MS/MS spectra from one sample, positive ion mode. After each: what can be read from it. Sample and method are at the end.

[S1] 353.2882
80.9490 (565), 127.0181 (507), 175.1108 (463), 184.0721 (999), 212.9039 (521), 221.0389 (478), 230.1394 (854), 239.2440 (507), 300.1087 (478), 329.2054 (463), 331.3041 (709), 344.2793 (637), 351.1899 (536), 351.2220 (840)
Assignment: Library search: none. Formula: undetermined. RT = 538 s

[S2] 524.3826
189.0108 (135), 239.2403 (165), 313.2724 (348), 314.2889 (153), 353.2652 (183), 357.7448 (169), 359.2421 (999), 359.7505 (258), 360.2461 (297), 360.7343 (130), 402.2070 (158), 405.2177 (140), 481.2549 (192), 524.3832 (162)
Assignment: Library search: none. Formula: undetermined. RT = 565 s

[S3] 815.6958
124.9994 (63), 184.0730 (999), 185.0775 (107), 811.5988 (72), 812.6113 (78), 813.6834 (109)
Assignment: Likely the lipid SM 42:2;O2 (C47H93N2O6P, [M+H]+). The selected precursor is its M+2 isotope peak. RT = 573 s

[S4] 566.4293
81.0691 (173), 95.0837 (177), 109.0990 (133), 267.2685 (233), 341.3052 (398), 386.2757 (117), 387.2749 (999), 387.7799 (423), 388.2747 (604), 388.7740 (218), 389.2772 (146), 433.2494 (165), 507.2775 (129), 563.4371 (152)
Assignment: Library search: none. Formula: undetermined. Fragments with one fitting formula: 81.0691 C6H9+. RT = 623 s

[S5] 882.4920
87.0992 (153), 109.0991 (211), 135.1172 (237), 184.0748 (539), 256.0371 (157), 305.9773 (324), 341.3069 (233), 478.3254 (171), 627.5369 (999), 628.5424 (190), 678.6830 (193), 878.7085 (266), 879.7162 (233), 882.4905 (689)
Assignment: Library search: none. Formula: undetermined. Fragments with one fitting formula: 135.1172 C10H15+. RT = 647 s

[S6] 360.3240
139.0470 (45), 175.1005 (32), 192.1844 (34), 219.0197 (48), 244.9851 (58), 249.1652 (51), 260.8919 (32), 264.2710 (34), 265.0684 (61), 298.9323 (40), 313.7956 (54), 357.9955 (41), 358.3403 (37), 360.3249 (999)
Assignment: Tentative composition C22H43NNaO+. This ion alone may not settle the call. RT = 684 s

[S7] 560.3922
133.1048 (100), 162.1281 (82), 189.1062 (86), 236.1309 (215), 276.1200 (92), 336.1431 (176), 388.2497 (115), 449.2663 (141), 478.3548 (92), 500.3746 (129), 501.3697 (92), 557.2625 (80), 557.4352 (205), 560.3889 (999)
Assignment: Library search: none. Formula: undetermined. Fragments with one fitting formula: 162.1281 C11H16N+. RT = 689 s

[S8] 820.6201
124.9988 (64, C2H6O4P+), 184.0734 (999, C5H15NO4P+), 185.0755 (44), 818.6091 (101), 820.6197 (119, C48H87NO7P+ (precursor))
Assignment: Likely formula C48H86NO7P ([M+H]+, ion C48H87NO7P+). Class: Glycerophospholipids. This scan alone may not settle the call. RT = 725 s

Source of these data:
Acquired on: maXis 4G
This injection: run type: blank
Project: Nobel twin study blood plasma
